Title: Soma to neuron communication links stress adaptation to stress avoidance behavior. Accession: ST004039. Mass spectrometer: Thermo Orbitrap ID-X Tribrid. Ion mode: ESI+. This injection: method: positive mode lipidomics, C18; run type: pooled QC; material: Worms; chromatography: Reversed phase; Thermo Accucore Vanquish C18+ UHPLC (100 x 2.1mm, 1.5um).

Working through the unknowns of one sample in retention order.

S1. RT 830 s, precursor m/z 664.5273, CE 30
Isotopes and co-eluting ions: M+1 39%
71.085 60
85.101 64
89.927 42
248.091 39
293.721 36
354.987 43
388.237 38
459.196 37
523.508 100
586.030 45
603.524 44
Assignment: Tentative composition C36H75NO7P+.

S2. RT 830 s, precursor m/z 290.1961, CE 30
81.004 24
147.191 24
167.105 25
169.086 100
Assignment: Tentative composition C14H28NO5+. A better scan would help confirm this. Much of the strong signal is not assigned to this ion. The spectrum may be mixed.

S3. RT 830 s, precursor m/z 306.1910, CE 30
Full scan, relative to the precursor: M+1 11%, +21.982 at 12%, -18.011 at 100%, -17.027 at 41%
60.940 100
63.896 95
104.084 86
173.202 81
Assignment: Tentative composition C14H28NO6+. A better scan would help confirm this. Much of the strong signal is not assigned to this ion.

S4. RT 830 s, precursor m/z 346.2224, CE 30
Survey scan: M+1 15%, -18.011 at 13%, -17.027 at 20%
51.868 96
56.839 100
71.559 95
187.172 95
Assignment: Tentative composition C17H32NO6+. A better scan would help confirm this. Much of the strong signal is not assigned to this ion.

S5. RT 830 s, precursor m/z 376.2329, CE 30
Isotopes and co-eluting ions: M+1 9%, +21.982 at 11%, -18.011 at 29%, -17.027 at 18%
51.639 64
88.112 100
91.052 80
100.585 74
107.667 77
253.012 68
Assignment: Tentative composition C18H34NO7+. A better scan would help confirm this. Much of the strong signal is not assigned to this ion.

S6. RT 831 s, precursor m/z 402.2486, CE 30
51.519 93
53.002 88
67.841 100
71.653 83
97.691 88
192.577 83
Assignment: Tentative composition C20H36NO7+. This ion alone may not settle the call. Much of the strong signal is not assigned to this ion. The spectrum may be mixed.

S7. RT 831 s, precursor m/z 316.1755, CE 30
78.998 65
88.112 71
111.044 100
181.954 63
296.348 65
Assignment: Tentative composition C15H26NO6+. A better scan would help confirm this. Much of the strong signal is not assigned to this ion. The spectrum may be mixed.

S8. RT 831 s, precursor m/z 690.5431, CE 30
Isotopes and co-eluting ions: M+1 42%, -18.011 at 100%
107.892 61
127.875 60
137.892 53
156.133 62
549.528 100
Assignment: Tentative composition C38H77NO7P+. Much of the strong signal is not assigned to this ion.

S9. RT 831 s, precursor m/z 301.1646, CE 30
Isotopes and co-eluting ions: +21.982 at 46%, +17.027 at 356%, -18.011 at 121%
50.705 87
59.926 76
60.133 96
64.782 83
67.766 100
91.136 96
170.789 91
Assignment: Composition C15H25O6+; not identified further. This ion alone may not settle the call. Much of the strong signal is not assigned to this ion.

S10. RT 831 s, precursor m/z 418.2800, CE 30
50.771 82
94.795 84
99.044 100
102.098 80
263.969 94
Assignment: Tentative composition C21H40NO7+. A better scan would help confirm this. Much of the strong signal is not assigned to this ion. The spectrum may be mixed.

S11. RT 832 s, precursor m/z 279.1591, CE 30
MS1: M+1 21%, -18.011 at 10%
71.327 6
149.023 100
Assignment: Composition C16H23O4+; not identified further. Class: Benzene and substituted derivatives. A better scan would help confirm this. Estimated probability 0.98.
Chance of each structure for C16H22O4 [M+H]+: Diisobutyl phthalate, CC(C)COC(=O)c1ccccc1C(=O)OCC(C)C, p=0.23; Dibutyl phthalate, CCCCOC(=O)c1ccccc1C(=O)OCCCC, p=0.04; Octyl hydrogen phthalate, CCCCCCCCOC(=O)c1ccccc1C(=O)O, p=0.04; something else, p=0.69
Peaks: m/z 149.023 C8H5O3+

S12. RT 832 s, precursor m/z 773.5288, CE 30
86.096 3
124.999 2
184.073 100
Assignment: Tentative composition C43H76NNaO7P+. Class: Glycerophospholipids. The selected precursor is its M+1 isotope peak. Estimated probability 0.75. The spectrum may be mixed.

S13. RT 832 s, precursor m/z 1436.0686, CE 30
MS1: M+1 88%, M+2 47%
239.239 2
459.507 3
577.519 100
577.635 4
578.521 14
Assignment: Tentative composition C78H153N2O16P2+. This ion alone may not settle the call. Much of the strong signal is not assigned to this ion.

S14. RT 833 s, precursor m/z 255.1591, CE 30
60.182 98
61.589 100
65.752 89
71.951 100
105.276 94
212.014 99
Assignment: Tentative composition C14H23O4+. A better scan would help confirm this. Much of the strong signal is not assigned to this ion. The spectrum may be mixed.

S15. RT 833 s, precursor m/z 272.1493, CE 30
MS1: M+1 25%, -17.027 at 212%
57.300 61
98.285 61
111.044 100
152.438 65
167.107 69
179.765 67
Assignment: Tentative composition C13H22NO5+. A better scan would help confirm this. Much of the strong signal is not assigned to this ion.

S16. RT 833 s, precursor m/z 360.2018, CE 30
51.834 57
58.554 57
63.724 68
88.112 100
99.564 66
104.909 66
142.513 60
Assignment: Tentative composition C17H30NO7+. This ion alone may not settle the call. Much of the strong signal is not assigned to this ion. The spectrum may be mixed.

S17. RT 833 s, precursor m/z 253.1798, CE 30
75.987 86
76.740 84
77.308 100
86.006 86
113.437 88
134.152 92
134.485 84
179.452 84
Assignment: Tentative composition C15H25O3+. A better scan would help confirm this. Much of the strong signal is not assigned to this ion. The spectrum may be mixed.

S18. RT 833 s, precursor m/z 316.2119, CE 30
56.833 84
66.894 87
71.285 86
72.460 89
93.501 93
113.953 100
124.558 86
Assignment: Composition C16H30NO5+; not identified further. A better scan would help confirm this. Much of the strong signal is not assigned to this ion. The spectrum may be mixed.

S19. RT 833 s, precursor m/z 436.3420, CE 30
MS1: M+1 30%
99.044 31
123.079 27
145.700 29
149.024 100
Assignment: Tentative composition C26H46NO4+. Class: Benzene and substituted derivatives. Estimated probability 0.59.
Peaks: m/z 99.044 C5H7O2+; m/z 149.024 C8H5O3+

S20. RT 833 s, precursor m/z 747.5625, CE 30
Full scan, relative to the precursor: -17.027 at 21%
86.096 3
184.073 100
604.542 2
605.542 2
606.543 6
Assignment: Tentative composition C40H80N2O8P+. This ion alone may not settle the call. Estimated probability 0.60.
Peaks: m/z 184.073 C5H15NO4P+; m/z 606.543 C38H72NO4+

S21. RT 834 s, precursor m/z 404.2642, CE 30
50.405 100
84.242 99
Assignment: Tentative composition C20H38NO7+. This ion alone may not settle the call. Much of the strong signal is not assigned to this ion. The spectrum may be mixed.

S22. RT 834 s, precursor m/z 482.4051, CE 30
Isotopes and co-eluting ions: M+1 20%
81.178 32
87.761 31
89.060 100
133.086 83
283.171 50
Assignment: C25H56NO7+; most likely C25H52O7 as [M+NH4]+. No structure assigned. Class: Organooxygen compounds. Estimated probability 0.98.
Chance of each structure for C25H52O7 [M+NH4]+: CCCCCCCCCCCCCOCCOCCOCCOCCOCCOCCO, p=0.30; CCCCCCCCCCCC(C)OCCOCCOCCOCCOCCOCCO (in silico), p=0.04; CC(C)CCCCCCCCCCOCCOCCOCCOCCOCCOCCO, p=0.03; something else, p=0.63

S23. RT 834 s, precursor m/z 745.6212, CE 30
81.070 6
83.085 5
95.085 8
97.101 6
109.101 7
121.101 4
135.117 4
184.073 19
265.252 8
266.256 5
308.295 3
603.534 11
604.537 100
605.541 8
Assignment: Tentative composition C42H86N2O6P+. The spectrum may be mixed.

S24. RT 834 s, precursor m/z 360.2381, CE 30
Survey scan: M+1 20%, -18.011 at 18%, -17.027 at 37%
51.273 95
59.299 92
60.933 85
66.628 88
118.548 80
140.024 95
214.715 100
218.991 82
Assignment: Tentative composition C18H34NO6+. A better scan would help confirm this. Much of the strong signal is not assigned to this ion.

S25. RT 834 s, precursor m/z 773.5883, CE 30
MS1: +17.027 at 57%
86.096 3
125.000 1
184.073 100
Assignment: Tentative composition C43H83NO8P+.

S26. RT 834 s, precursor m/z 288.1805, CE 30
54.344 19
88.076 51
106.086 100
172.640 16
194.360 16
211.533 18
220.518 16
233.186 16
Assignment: Tentative composition C14H26NO5+. A better scan would help confirm this. Estimated probability 0.85. The spectrum may be mixed.
Peaks: m/z 88.076 C4H10NO+; m/z 106.086 C4H12NO2+

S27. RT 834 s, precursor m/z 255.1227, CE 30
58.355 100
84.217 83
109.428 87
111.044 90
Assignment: Tentative composition C13H19O5+. A better scan would help confirm this. Much of the strong signal is not assigned to this ion. The spectrum may be mixed.

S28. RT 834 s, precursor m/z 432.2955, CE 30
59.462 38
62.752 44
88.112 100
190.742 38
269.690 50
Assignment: Tentative composition C22H42NO7+. A better scan would help confirm this. Much of the strong signal is not assigned to this ion. The spectrum may be mixed.

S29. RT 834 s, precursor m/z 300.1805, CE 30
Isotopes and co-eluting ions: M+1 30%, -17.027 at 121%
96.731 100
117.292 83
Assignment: Composition C15H26NO5+; not identified further. This ion alone may not settle the call. Much of the strong signal is not assigned to this ion.
